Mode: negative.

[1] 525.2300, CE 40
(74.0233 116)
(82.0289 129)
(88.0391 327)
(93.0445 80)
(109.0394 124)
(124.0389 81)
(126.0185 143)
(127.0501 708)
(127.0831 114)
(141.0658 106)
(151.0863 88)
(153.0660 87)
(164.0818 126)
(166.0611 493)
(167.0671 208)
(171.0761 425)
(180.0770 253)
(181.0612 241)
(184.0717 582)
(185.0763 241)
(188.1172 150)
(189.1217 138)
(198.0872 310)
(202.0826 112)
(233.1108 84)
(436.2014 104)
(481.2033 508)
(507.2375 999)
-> Ion C22H33N6O9-, likely [M-H]- of C22H34N6O9; structure open. Likely class: Polypeptides. The spectrum may be mixed. Elutes at 141 s.
Annotated peaks: 481.2033 C20H29N6O8- (loss of C2H4O); 202.0826 C7H12N3O4-; 198.0872 C8H12N3O3-; 188.1172 C11H14N3-; 184.0717 C7H10N3O3-; 181.0612 C8H9N2O3-; 180.0770 C8H10N3O2-; 171.0761 C7H11N2O3-; 166.0611 C7H8N3O2-; 164.0818 C8H10N3O-; 153.0660 C7H9N2O2-; 151.0863 C8H11N2O-; 141.0658 C6H9N2O2-; 127.0501 C5H7N2O2-; 126.0185 C5H4NO3-; 124.0389 C6H6NO2-; 109.0394 C5H5N2O-; 93.0445 C5H5N2-; 88.0391 C3H6NO2-; 82.0289 C4H4NO-; 74.0233 C2H4NO2-

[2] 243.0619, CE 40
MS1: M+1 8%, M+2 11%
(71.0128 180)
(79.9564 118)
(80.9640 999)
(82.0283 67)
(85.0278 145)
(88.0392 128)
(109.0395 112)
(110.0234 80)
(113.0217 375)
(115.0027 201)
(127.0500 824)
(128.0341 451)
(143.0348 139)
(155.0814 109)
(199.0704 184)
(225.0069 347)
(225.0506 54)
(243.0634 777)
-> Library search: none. No confident formula. Precursor loses CO2 to 199.0704. By mass alone: 128.0341 C5H6NO3-, 115.0027 C4H3O4-, 109.0395 C5H5N2O-, 88.0392 C3H6NO2-, 71.0128 C3H3O2-. Elutes at 141 s.

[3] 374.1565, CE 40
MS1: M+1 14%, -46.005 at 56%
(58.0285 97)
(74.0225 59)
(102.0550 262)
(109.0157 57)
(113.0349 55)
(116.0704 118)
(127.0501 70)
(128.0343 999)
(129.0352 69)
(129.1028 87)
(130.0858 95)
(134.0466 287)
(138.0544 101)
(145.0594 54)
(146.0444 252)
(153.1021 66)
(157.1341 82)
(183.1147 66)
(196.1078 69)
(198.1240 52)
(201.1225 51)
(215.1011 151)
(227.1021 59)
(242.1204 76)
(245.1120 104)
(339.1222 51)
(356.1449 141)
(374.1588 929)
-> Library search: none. Tentative formulas, best first: C15H24N3O8- (score 0.66, explains 93%). Assuming C15H24N3O8-: peaks explained: 356.1449 C15H22N3O7-, 245.1120 C10H17N2O5-, 242.1204 C8H20NO7-, 227.1021 C10H15N2O4-, 215.1011 C9H15N2O4-, 201.1225 C9H17N2O3-, 198.1240 C9H16N3O2-, 196.1078 C9H14N3O2-, 183.1147 C14H15-, 157.1341 C8H17N2O-, 153.1021 C8H13N2O-, 146.0444 C5H8NO4-, 145.0594 C5H9N2O3-, 138.0544 C7H8NO2-, 130.0858 C6H12NO2-, 129.1028 C6H13N2O-, 128.0343 C5H6NO3-, 127.0501 C5H7N2O2-, 116.0704 C5H10NO2-, 113.0349 C4H5N2O2-, 102.0550 C4H8NO2-, 58.0285 C2H4NO-. Precursor loses H2O to 356.1449, C5H7NO3 to 245.1120. Elutes at 141 s.

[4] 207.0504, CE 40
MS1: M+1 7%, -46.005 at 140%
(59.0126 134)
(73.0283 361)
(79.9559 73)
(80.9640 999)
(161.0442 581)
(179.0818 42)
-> Ion formula C7H11O7-; adduct and structure open. Elutes at 141 s.
Annotated peaks: 161.0442 C6H9O5- (loss of CH2O2); 73.0283 C3H5O2-; 59.0126 C2H3O2-

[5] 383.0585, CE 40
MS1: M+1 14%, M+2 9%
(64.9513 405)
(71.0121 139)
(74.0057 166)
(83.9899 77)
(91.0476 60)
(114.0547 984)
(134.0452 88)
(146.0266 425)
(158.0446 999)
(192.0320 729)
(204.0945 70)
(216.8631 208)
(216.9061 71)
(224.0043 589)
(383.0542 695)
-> Best ion formula, uncertain: C12H19N2O8S2-. Likely class: Carboxylic acids and derivatives. Elutes at 141 s.
Annotated peaks: 383.0542 precursor; 224.0043 C6H10NO4S2-; 192.0320 C6H10NO4S-; 158.0446 C6H8NO4-; 146.0266 C5H8NO2S-; 134.0452 C4H8NO4-; 114.0547 C5H8NO2-; 83.9899 C3H2NS-; 74.0057 C2H4NS-; 71.0121 C3H3O2-; 64.9513 HS2-

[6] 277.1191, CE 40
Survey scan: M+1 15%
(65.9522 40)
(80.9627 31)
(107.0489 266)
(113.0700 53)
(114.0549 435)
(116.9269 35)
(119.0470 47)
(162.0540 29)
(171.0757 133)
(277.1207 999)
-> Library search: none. Tentative formulas, best first: C14H17N2O4- (score 0.89, explains 71%). The first would be C14H18N2O4 as [M-H]-. Assuming C14H17N2O4-: main product ions: 171.0757 C7H11N2O3-, 162.0540 C9H8NO2-, 114.0549 C5H8NO2-, 113.0700 C5H9N2O-, 107.0489 C7H7O-. Elutes at 141 s.

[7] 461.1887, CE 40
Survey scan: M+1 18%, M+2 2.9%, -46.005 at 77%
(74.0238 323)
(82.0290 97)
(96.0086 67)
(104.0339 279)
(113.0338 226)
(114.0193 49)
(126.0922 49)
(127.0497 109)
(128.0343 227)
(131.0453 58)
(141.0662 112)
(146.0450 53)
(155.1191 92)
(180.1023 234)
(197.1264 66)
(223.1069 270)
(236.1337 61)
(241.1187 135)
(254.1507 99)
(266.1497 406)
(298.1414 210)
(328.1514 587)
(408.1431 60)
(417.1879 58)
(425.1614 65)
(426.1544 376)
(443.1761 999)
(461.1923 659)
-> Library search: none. Tentative formulas, best first: C23H29N2O8- (score 0.18, explains 94%). Precursor loses H2O to 443.1761. By mass alone: 128.0343 C5H6NO3-, 113.0338 C4H5N2O2-, 104.0339 C3H6NO3-, 96.0086 C4H2NO2-, 82.0290 C4H4NO-, 74.0238 C2H4NO2-. Elutes at 142 s.

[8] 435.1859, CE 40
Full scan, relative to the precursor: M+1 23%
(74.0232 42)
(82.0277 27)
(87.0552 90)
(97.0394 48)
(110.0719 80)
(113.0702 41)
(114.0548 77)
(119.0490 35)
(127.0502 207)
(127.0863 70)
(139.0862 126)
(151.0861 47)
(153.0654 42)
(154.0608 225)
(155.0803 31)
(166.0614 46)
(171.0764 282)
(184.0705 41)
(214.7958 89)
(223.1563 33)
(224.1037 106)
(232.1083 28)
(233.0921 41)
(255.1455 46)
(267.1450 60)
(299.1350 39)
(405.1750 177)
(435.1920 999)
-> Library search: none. No confident formula. Precursor loses CH2O to 405.1750. By mass alone: 114.0548 C5H8NO2-, 87.0552 C3H7N2O-, 74.0232 C2H4NO2-. Elutes at 142 s.

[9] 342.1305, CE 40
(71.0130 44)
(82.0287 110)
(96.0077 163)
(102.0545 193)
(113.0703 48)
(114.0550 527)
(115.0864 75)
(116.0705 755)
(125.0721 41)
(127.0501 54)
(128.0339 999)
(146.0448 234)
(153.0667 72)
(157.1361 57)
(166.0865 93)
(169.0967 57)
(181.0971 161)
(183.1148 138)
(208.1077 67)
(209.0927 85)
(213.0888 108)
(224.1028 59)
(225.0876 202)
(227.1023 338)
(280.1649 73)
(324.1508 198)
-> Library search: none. Tentative formulas, best first: C14H20N3O7- (score 0.54, explains 92%); C12H25NO8P- (score 0.26, explains 89%). The first would be C14H21N3O7 as [M-H]-. Assuming C14H20N3O7-: fragment formulas: 227.1023 C10H15N2O4-, 225.0876 C10H13N2O4-, 224.1028 C10H14N3O3-, 209.0927 C10H13N2O3-, 208.1077 C10H14N3O2-, 181.0971 C9H13N2O2-, 169.0967 C8H13N2O2-, 166.0865 C9H12NO2-, 153.0667 C7H9N2O2-, 146.0448 C5H8NO4-, 128.0339 C5H6NO3-, 127.0501 C5H7N2O2-, 125.0721 C6H9N2O-, 116.0705 C5H10NO2-, 115.0864 C5H11N2O-, 114.0550 C5H8NO2-, 113.0703 C5H9N2O-, 102.0545 C4H8NO2-, 96.0077 C4H2NO2-, 82.0287 C4H4NO-, 71.0130 C3H3O2-. The spectrum may be mixed. Elutes at 142 s.

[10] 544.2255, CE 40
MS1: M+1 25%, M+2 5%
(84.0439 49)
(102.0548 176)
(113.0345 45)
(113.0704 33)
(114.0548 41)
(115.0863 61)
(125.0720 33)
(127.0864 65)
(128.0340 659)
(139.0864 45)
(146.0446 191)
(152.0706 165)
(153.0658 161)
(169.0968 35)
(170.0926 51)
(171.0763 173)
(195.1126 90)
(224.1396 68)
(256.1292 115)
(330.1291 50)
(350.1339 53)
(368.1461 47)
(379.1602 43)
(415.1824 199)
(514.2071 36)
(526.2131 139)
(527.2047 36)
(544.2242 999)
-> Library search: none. Tentative formulas, best first: C22H34N5O11- (score 0.35, explains 100%). Precursor loses H2O to 526.2131, C5H7NO3 to 415.1824. By mass alone: 128.0340 C5H6NO3-, 125.0720 C6H9N2O-, 115.0863 C5H11N2O-, 114.0548 C5H8NO2-, 102.0548 C4H8NO2-. Elutes at 142 s.

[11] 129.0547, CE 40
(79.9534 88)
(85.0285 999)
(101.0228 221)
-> Best ion formula, uncertain: C6H9O3-. Possibly formed in the source. The spectrum may be mixed. Elutes at 142 s.
Annotated peaks: 101.0228 C4H5O3- (loss of C2H4); 85.0285 C4H5O2- (loss of C2H4O)

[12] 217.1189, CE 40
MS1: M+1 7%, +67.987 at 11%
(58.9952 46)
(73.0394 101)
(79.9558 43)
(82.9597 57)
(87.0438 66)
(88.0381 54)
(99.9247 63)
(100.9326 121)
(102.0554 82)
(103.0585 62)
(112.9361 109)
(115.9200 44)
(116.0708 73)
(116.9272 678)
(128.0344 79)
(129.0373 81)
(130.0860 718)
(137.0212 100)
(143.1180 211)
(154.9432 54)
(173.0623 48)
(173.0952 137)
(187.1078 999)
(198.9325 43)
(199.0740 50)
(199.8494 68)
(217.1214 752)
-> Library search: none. No confident formula. Precursor loses CH2O to 187.1078, C2H2O3 to 143.1180. By mass alone: 128.0344 C5H6NO3-, 116.0708 C5H10NO2-, 102.0554 C4H8NO2-, 87.0438 C4H7O2-, 73.0394 C2H5N2O-. Elutes at 142 s.

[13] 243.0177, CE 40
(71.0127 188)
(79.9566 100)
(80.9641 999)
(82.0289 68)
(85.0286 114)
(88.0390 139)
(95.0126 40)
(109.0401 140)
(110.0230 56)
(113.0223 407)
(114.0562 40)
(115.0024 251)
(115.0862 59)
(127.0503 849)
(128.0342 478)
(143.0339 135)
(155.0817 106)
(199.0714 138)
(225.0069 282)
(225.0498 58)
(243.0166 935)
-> Best ion formula, uncertain: C6H11O8S-. The spectrum may be mixed. Elutes at 142 s.
Annotated peaks: 243.0166 precursor; 225.0069 C6H9O7S- (loss of H2O); 143.0339 C6H7O4- (loss of H4O4S); 115.0024 C4H3O4-; 113.0223 C5H5O3-; 95.0126 C5H3O2-; 85.0286 C4H5O2-; 80.9641 HO3S-; 71.0127 C3H3O2-

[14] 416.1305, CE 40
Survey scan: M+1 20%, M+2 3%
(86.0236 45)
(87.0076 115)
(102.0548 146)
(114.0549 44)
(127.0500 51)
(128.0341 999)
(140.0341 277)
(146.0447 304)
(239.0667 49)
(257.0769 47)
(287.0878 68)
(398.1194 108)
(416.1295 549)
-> Ion C16H22N3O10-, likely [M-H]- of C16H23N3O10; structure open. Elutes at 143 s.
Annotated peaks: 416.1295 precursor; 398.1194 C16H20N3O9- (loss of H2O); 287.0878 C11H15N2O7-; 257.0769 C10H13N2O6-; 239.0667 C10H11N2O5-; 146.0447 C5H8NO4-; 140.0341 C6H6NO3-; 128.0341 C5H6NO3-; 127.0500 C5H7N2O2-; 114.0549 C5H8NO2-; 102.0548 C4H8NO2-; 87.0076 C3H3O3-; 86.0236 C3H4NO2-

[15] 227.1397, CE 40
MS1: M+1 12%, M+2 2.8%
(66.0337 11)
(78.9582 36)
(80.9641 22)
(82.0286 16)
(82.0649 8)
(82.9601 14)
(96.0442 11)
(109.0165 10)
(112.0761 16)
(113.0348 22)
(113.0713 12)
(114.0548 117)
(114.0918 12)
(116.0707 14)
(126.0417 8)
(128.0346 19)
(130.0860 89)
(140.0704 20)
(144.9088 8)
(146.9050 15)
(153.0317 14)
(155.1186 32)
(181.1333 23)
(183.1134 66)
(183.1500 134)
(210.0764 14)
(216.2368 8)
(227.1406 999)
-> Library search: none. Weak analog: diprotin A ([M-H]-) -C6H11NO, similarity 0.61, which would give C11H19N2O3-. Tentative formulas, best first: C11H19N2O3- (score 0.89, explains 76%). Assuming C11H19N2O3-: main product ions: 183.1500 C10H19N2O-, 183.1134 C9H15N2O2-, 181.1333 C10H17N2O-, 155.1186 C8H15N2O-, 140.0704 C7H10NO2-, 130.0860 C6H12NO2-, 128.0346 C5H6NO3-, 116.0707 C5H10NO2-, 114.0918 C6H12NO-, 114.0548 C5H8NO2-, 113.0713 C5H9N2O-, 113.0348 C4H5N2O2-, 112.0761 C6H10NO-, 96.0442 C5H6NO-, 82.0649 C5H8N-, 82.0286 C4H4NO-, 66.0337 C4H4N-. Precursor loses CH2O2 to 181.1333. Elutes at 143 s.

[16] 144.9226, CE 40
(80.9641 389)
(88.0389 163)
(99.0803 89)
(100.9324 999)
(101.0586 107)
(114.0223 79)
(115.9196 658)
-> Likely inorganic or metal-containing ion. Elutes at 143 s.

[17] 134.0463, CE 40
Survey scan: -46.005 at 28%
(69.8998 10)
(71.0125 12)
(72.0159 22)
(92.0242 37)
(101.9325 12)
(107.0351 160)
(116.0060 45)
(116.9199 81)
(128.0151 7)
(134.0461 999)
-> Ion formula C5H4N5-; adduct and structure open. This scan alone may not settle the call. Elutes at 143 s.
Annotated peaks: 134.0461 precursor; 107.0351 C4H3N4- (loss of HCN); 92.0242 C4H2N3- (loss of CH2N2)

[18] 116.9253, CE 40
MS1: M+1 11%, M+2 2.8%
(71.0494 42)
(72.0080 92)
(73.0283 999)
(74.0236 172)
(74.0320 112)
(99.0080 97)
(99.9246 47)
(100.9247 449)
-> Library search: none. No confident formula. Elutes at 143 s.

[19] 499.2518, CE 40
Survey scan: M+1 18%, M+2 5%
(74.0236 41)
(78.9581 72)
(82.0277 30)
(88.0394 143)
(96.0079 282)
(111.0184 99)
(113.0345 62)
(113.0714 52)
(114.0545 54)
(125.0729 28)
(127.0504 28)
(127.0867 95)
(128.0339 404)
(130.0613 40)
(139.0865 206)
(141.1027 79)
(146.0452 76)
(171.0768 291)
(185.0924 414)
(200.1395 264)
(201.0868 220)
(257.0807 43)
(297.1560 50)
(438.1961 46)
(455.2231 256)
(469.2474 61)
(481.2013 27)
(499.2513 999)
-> Ion C21H35N6O8-, likely [M-H]- of C21H36N6O8; structure open. Likely class: Polypeptides. This scan alone may not settle the call. Elutes at 143 s.
Annotated peaks: 499.2513 precursor; 455.2231 C19H31N6O7- (loss of C2H4O); 438.1961 C19H28N5O7- (loss of C2H7NO); 200.1395 C9H18N3O2-; 185.0924 C8H13N2O3-; 171.0768 C7H11N2O3-; 141.1027 C7H13N2O-; 139.0865 C7H11N2O-; 130.0613 C4H8N3O2-; 128.0339 C5H6NO3-; 127.0867 C6H11N2O-; 127.0504 C5H7N2O2-; 114.0545 C5H8NO2-; 113.0714 C5H9N2O-; 113.0345 C4H5N2O2-; 111.0184 C4H3N2O2-; 96.0079 C4H2NO2-; 88.0394 C3H6NO2-; 74.0236 C2H4NO2-
